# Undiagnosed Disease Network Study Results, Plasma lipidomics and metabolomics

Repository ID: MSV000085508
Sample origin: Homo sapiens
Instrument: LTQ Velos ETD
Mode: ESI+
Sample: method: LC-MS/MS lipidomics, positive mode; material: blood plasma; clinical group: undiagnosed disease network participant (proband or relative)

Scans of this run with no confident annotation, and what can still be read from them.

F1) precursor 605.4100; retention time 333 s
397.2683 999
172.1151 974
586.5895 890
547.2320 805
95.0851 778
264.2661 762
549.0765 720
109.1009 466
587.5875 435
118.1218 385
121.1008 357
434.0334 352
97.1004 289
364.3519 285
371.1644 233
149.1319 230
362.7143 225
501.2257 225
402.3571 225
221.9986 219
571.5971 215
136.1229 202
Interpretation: By mass alone: 149.1319 C11H17+, 121.1008 C9H13+, 118.1218 C6H16NO+, 109.1009 C8H13+, 97.1004 C7H13+, 95.0851 C7H11+.

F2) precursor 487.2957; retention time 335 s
375.1714 999 C21H28O4P+
319.1086 190 C17H20O4P+
431.2337 139 C25H36O4P+
263.0463 12
Interpretation: Tentatively CC(C)(C)c1cc2c(c(C(C)(C)C)c1)OP(=O)(O)Oc1c(cc(C(C)(C)C)cc1C(C)(C)C)C2 (C29H43O4P, [M+H]+). Likely class: Organic phosphoric acids and derivatives. Confidence 0.54.
Chance of each structure for C29H43O4P [M+H]+: 0.54 CC(C)(C)c1cc2c(c(C(C)(C)C)c1)OP(=O)(O)Oc1c(cc(C(C)(C)C)cc1C(C)(C)C)C2 | 0.04 CC(C)(C)c1ccc2c(C(C)(C)C)c1Cc1c(C(C)(C)C)ccc(c1C(C)(C)C)OP(=O)(O)O2 | 0.04 COP1(=O)Oc2c(cc(C(C)(C)C)cc2C(C)(C)C)-c2cc(C(C)(C)C)cc(C(C)(C)C)c2O1 | 0.04 CC(C)(C)c1cc2c(c(C(C)(C)C)c1)Cc1c(cc(C(C)(C)C)cc1C(C)(C)C)OP(=O)(O)O2 | 0.34 not listed

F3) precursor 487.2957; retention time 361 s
375.1716 999 C21H28O4P+
319.1088 188 C17H20O4P+
431.2339 145 C25H36O4P+
263.0468 12
Interpretation: Tentatively CC(C)(C)c1cc2c(c(C(C)(C)C)c1)OP(=O)(O)Oc1c(cc(C(C)(C)C)cc1C(C)(C)C)C2 (C29H43O4P, [M+H]+). Likely class: Organic phosphoric acids and derivatives. Confidence 0.54.
Chance of each structure for C29H43O4P [M+H]+: 0.54 CC(C)(C)c1cc2c(c(C(C)(C)C)c1)OP(=O)(O)Oc1c(cc(C(C)(C)C)cc1C(C)(C)C)C2 | 0.04 CC(C)(C)c1ccc2c(C(C)(C)C)c1Cc1c(C(C)(C)C)ccc(c1C(C)(C)C)OP(=O)(O)O2 | 0.04 COP1(=O)Oc2c(cc(C(C)(C)C)cc2C(C)(C)C)-c2cc(C(C)(C)C)cc(C(C)(C)C)c2O1 | 0.04 CC(C)(C)c1cc2c(c(C(C)(C)C)c1)Cc1c(cc(C(C)(C)C)cc1C(C)(C)C)OP(=O)(O)O2 | 0.34 not listed

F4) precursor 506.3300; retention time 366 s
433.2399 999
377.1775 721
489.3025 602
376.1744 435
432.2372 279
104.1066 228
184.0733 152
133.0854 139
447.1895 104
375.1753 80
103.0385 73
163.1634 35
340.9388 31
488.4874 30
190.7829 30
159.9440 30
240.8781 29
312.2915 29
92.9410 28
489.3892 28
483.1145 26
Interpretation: By mass alone: 133.0854 C6H13O3+, 104.1066 C5H14NO+, 103.0385 C4H7O3+.

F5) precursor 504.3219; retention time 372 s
375.1711 999 C21H28O4P+
431.2333 657 C25H36O4P+
487.2965 160 C29H44O4P+
319.1093 76 C17H20O4P+
467.3902 59
468.3903 40
486.3989 33
485.3994 33
390.3742 22
265.2691 18
290.0881 17
144.0835 16
482.2423 16
427.0554 16
207.0442 15
Interpretation: Tentative composition C29H47NO4P+. Confidence 0.59.
Chance of each structure for C29H43O4P [M+NH4]+: 0.47 CC(C)(C)c1cc2c(c(C(C)(C)C)c1)OP(=O)(O)Oc1c(cc(C(C)(C)C)cc1C(C)(C)C)C2 | 0.53 not listed

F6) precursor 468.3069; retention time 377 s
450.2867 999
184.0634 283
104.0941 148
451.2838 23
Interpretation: Ion formula C22H47NO7P+; adduct and structure open. A better scan would help confirm this. Some main peaks are unassigned, so the spectrum may be mixed.

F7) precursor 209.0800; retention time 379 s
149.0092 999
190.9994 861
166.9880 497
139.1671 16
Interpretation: Tentative composition C11H13O4+. A better scan would help confirm this. Some main peaks are unassigned, so the spectrum may be mixed.

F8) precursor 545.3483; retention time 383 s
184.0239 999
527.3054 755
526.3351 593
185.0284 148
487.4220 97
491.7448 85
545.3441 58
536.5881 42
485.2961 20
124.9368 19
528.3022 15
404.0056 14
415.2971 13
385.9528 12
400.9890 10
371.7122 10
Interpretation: Tentative composition C31H50N2O4P+. This ion alone may not settle the call. Some main peaks are unassigned, so the spectrum may be mixed.
